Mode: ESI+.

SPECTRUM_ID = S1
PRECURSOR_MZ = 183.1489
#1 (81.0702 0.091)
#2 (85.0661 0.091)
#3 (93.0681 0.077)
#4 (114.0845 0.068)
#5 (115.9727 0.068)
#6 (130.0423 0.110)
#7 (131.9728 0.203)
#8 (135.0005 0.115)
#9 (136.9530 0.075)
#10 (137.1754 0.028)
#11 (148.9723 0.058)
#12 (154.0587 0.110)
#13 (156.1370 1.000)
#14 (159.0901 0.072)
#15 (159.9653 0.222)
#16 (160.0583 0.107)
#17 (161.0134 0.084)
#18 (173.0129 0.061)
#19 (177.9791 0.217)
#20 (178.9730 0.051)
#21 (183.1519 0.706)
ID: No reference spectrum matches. No formula scored well. Neutral losses: HCN to 156.1370. Fragments with one fitting formula: 81.0702 C6H9+. Elutes at 152 s.

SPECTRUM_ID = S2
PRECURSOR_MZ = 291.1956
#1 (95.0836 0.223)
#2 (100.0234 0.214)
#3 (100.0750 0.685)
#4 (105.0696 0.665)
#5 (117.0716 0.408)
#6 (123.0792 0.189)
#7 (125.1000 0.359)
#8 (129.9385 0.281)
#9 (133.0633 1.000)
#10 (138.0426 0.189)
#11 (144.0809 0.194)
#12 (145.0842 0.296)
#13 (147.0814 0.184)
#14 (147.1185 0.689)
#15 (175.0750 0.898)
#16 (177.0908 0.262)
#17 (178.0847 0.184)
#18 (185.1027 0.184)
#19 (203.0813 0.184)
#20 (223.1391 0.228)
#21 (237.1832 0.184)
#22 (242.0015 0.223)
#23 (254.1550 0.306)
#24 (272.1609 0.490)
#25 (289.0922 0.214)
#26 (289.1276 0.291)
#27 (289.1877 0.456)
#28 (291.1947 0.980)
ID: Tentative composition C18H27O3+. May be an in-source fragment. Some main peaks are unassigned, so the spectrum may be mixed. Elutes at 159 s.

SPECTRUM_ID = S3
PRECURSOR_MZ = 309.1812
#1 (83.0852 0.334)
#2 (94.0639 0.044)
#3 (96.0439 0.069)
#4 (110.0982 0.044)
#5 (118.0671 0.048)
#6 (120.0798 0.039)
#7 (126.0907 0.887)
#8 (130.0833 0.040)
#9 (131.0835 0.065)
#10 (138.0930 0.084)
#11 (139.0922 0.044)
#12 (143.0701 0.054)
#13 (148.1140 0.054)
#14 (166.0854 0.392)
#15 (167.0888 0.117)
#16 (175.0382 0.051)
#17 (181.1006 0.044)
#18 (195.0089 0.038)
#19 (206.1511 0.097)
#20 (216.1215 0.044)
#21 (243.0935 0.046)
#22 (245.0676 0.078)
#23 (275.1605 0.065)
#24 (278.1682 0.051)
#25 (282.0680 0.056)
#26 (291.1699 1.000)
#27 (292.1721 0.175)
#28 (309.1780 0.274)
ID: Ion C16H25N2O4+, likely [M+H]+ of C16H24N2O4; structure open. This scan alone may not settle the call. Elutes at 145 s.
Assigned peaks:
- 309.1780: C16H25N2O4+ precursor
- 291.1699: C16H23N2O3+
- 216.1215: C10H18NO4+
- 181.1006: C14H13+
- 166.0854: C9H12NO2+
- 143.0701: C7H11O3+
- 126.0907: C7H12NO+
- 96.0439: C5H6NO+
- 94.0639: C6H8N+
- 83.0852: C6H11+

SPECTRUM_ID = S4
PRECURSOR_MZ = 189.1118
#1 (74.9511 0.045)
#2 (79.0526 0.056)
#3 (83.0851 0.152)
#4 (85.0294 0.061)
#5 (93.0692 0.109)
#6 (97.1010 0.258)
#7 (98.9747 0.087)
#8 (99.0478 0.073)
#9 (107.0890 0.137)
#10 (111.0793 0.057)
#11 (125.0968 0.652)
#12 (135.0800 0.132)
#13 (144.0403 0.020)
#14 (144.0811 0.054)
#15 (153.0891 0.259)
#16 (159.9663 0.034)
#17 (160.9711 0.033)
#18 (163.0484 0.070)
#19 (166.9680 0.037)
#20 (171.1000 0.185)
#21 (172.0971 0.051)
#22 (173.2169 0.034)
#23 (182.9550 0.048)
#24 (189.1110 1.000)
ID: Composition C9H17O4+; not identified further. This scan alone may not settle the call. Elutes at 143 s.

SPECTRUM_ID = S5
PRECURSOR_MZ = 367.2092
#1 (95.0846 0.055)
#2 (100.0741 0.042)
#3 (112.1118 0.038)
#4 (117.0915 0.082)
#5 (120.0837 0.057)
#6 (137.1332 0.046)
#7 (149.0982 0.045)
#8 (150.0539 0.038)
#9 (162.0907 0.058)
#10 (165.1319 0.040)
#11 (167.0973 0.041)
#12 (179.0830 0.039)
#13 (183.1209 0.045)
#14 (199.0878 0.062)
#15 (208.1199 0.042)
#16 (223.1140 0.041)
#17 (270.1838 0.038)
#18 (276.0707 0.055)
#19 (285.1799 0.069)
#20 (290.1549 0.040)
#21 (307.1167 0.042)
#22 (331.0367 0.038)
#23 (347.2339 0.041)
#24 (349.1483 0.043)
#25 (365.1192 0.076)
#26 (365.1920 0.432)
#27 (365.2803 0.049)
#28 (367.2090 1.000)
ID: Tentative composition C20H31O6+. This scan alone may not settle the call. Elutes at 158 s.

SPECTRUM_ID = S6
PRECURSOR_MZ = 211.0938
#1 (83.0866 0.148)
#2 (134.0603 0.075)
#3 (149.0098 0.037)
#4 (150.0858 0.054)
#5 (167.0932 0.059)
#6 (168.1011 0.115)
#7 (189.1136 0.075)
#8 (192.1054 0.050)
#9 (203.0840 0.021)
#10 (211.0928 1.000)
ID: Composition C9H16NaO4+; not identified further. Another ion of the same compound would help confirm this. Elutes at 144 s.

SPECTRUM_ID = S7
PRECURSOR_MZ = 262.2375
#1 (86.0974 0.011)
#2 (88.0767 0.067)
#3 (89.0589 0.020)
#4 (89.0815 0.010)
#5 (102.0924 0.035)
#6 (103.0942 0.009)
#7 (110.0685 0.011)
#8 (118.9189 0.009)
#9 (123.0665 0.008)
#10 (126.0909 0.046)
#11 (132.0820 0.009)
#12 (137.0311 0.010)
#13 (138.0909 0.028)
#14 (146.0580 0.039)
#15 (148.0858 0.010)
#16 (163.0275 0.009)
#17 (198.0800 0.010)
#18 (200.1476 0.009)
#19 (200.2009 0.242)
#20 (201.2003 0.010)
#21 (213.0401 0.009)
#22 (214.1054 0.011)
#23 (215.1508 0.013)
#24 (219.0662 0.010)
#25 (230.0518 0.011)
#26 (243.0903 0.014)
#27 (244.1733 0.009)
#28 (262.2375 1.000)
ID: Ion C14H32NO3+, likely [M+H]+ of C14H31NO3; structure open. Elutes at 159 s.
Assigned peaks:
- 262.2375: C14H32NO3+ precursor
- 200.2009: C12H26NO+
- 126.0909: C7H12NO+

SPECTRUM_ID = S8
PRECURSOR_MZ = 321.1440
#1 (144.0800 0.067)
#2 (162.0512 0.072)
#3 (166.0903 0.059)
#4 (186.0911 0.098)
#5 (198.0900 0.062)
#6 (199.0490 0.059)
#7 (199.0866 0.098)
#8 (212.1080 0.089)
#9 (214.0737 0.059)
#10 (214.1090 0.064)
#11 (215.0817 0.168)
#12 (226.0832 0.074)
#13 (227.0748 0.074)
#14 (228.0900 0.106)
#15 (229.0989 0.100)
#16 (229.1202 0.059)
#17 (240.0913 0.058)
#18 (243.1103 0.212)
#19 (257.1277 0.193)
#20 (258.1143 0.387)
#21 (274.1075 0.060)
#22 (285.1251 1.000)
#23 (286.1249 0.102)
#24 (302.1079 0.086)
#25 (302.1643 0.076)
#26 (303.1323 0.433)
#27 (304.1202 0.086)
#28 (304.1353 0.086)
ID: Tentative composition C16H21N2O5+. This scan alone may not settle the call. Elutes at 147 s.

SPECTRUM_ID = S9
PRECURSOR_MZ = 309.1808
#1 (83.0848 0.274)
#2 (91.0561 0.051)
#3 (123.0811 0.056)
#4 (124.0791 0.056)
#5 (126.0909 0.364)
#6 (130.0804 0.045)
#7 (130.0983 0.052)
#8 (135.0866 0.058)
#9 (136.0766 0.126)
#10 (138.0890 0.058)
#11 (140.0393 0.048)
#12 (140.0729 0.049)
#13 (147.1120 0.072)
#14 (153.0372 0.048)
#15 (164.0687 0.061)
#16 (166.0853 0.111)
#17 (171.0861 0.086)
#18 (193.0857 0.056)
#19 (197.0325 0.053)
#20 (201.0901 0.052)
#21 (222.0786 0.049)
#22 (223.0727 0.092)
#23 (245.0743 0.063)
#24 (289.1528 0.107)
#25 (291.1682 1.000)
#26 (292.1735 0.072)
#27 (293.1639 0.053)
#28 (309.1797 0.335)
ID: Ion C16H25N2O4+, likely [M+H]+ of C16H24N2O4; structure open. Elutes at 144 s.
Assigned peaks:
- 309.1797: C16H25N2O4+ precursor
- 291.1682: C16H23N2O3+
- 201.0901: C13H13O2+
- 193.0857: C11H13O3+
- 166.0853: C9H12NO2+
- 147.1120: C6H15N2O2+
- 126.0909: C7H12NO+
- 123.0811: C8H11O+
- 83.0848: C6H11+

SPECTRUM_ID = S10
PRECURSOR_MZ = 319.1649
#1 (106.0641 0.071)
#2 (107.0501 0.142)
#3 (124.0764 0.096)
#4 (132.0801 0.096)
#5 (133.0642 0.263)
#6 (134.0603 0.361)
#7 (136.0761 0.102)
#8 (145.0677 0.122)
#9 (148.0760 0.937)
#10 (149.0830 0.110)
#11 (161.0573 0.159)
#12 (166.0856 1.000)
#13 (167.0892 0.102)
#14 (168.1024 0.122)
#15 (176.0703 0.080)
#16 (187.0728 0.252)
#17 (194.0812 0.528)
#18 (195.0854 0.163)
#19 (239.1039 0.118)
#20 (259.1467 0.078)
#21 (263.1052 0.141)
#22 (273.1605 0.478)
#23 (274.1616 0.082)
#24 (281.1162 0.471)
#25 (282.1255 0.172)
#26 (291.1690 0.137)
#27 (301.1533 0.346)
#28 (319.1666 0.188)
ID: Ion C17H23N2O4+, likely [M+H]+ of C17H22N2O4; structure open. This scan alone may not settle the call. Elutes at 157 s.
Assigned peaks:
- 319.1666: C17H23N2O4+ precursor
- 301.1533: C17H21N2O3+
- 291.1690: C16H23N2O3+
- 194.0812: C10H12NO3+
- 176.0703: C10H10NO2+
- 168.1024: C9H14NO2+
- 166.0856: C9H12NO2+
- 149.0830: C9H11NO+•
- 148.0760: C9H10NO+
- 136.0761: C8H10NO+
- 134.0603: C8H8NO+
- 133.0642: C9H9O+
- 132.0801: C9H10N+
- 106.0641: C7H8N+

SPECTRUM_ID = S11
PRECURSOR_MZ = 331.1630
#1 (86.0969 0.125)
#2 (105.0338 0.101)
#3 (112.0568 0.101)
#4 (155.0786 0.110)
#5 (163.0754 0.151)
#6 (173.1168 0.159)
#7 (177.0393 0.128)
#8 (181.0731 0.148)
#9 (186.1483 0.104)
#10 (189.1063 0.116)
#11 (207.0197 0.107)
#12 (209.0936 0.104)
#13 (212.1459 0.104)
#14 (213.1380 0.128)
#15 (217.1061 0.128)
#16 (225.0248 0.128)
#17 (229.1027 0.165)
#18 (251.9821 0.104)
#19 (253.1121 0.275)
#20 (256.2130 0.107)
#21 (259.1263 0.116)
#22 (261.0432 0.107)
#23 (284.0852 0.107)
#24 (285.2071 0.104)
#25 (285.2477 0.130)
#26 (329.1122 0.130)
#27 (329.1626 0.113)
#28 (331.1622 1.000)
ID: Composition C16H24N2NaO4+; not identified further. Another ion of the same compound would help confirm this. Elutes at 148 s.

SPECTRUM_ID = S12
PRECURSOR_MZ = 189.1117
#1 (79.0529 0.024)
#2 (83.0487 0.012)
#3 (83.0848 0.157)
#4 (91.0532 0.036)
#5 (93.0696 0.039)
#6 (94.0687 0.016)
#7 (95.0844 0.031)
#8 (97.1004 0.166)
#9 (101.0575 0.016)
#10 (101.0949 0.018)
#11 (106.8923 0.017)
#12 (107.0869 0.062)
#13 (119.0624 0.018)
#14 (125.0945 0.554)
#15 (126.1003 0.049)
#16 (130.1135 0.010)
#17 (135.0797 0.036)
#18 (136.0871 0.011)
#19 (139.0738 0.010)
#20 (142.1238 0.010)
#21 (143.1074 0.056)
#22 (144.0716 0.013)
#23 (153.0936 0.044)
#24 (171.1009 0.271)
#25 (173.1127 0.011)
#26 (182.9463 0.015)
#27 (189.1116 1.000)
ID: Composition C9H17O4+; not identified further. This scan alone may not settle the call. Elutes at 145 s.

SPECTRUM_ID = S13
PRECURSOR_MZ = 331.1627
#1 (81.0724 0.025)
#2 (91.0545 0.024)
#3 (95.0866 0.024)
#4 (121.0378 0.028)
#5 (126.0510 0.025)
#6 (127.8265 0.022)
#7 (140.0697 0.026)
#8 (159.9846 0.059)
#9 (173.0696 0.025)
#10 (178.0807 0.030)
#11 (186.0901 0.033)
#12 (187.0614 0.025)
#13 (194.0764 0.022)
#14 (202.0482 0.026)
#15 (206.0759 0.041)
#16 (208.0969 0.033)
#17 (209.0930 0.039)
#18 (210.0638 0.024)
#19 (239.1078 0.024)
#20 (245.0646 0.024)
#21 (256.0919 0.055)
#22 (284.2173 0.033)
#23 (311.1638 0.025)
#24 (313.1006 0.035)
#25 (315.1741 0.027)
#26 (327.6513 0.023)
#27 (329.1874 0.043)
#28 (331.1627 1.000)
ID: Composition C16H24N2NaO4+; not identified further. Another ion of the same compound would help confirm this. Elutes at 146 s.

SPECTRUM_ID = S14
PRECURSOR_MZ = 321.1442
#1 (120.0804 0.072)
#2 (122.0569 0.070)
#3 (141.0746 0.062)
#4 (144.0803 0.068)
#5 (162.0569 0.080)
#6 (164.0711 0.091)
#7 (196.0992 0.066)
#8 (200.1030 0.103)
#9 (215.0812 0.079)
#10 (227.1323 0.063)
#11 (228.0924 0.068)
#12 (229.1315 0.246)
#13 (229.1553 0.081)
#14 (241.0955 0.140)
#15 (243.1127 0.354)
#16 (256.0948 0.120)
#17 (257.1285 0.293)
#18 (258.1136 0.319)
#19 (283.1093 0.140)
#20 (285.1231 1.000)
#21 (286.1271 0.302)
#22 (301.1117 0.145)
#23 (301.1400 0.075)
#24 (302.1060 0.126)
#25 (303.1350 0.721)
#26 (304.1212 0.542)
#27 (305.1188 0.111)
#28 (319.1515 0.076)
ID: Tentative composition C16H21N2O5+. Elutes at 149 s.

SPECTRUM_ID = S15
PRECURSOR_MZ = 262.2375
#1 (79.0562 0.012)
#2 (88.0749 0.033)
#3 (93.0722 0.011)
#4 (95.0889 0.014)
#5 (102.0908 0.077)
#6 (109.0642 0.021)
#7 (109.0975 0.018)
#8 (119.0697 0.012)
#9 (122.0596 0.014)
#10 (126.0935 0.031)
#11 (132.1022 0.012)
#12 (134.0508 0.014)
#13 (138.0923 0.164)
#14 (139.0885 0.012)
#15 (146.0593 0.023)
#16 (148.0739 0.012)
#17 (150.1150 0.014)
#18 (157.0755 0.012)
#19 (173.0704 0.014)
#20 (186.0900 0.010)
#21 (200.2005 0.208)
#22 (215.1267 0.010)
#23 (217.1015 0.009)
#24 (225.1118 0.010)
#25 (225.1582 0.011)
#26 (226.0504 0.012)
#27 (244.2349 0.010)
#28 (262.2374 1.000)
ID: Ion C14H32NO3+, likely [M+H]+ of C14H31NO3; structure open. Elutes at 158 s.
Assigned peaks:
- 262.2374: C14H32NO3+ precursor
- 200.2005: C12H26NO+
- 132.1022: C6H14NO2+
- 119.0697: C5H11O3+
- 109.0642: C7H9O+
- 102.0908: C5H12NO+
- 88.0749: C4H10NO+

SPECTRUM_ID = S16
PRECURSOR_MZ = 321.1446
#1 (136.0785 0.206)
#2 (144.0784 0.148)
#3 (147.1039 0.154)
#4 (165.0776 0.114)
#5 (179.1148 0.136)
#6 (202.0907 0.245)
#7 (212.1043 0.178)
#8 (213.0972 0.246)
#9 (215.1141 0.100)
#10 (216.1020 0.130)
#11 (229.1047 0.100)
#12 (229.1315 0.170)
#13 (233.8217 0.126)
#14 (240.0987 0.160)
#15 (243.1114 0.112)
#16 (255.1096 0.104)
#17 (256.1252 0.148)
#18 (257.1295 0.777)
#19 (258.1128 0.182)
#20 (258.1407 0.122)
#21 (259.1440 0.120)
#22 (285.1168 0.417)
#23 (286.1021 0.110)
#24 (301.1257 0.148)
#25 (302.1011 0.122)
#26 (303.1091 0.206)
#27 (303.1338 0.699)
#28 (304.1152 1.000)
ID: Tentative composition C16H21N2O5+. This scan alone may not settle the call. Elutes at 150 s.

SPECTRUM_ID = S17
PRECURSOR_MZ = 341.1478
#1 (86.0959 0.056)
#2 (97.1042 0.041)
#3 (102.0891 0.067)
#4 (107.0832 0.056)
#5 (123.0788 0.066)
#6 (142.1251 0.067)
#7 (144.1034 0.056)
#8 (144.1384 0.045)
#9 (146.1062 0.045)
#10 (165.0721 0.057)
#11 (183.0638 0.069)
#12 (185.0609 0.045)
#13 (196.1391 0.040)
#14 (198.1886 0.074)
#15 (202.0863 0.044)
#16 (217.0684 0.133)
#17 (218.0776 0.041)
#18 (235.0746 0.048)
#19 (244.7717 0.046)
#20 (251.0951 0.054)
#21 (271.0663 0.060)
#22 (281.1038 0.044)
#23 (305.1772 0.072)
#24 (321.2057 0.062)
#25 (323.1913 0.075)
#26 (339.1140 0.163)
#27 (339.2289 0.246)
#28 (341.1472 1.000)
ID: Composition C17H22N2NaO4+; not identified further. Another ion of the same compound would help confirm this. Elutes at 156 s.

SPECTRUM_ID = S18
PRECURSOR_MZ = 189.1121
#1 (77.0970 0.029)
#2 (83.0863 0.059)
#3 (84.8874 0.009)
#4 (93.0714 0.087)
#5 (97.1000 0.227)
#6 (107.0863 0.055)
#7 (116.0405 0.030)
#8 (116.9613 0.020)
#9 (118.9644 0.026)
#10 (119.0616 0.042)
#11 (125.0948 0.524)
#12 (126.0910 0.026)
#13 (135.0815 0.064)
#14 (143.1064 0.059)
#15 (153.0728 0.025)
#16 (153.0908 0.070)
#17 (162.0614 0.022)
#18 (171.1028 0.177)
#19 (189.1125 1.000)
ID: Composition C9H17O4+; not identified further. This scan alone may not settle the call. Elutes at 144 s.
Assigned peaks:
- 189.1125: C9H17O4+ precursor
- 153.0908: C9H13O2+
- 143.1064: C8H15O2+
- 125.0948: C8H13O+
- 107.0863: C8H11+
- 97.1000: C7H13+

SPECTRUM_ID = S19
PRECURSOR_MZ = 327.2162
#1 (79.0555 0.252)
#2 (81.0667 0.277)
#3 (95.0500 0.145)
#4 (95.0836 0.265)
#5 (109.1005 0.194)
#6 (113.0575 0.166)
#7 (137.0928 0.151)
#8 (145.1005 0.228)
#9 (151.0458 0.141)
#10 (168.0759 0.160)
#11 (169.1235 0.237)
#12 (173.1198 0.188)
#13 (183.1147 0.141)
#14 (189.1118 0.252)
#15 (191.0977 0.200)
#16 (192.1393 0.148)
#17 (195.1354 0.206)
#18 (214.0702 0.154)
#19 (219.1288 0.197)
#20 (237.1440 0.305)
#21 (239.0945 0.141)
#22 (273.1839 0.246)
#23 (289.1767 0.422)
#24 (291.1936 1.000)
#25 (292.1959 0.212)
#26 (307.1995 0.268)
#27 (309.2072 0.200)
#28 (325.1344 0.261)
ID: Composition C18H31O5+; not identified further. Some main peaks are unassigned, so the spectrum may be mixed. Elutes at 159 s.

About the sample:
Species: Homo sapiens
Acquired on: maXis
This injection: material: feces (swab extract); extract: 90% ethanol; method: RP C18 LC-MS/MS positive, maXis qTOF
Study: AMG 500 antibiotics 09222016
